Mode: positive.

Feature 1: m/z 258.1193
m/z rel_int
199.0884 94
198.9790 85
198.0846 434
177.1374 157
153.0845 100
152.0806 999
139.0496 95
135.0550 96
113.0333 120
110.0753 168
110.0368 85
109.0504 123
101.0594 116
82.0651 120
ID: Fragments with one fitting formula: 139.0496 C6H7N2O2+, 109.0504 C4H5N4+, 101.0594 C5H9O2+. No formula scored well. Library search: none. Observed at 0.4 min.

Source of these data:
Organism or sample type: Mus musculus
Acquired on: impact
Method: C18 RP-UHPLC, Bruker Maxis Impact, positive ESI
Health: healthy
Material: caecum tissue
Extract: methanol-water (1:1)
Dataset: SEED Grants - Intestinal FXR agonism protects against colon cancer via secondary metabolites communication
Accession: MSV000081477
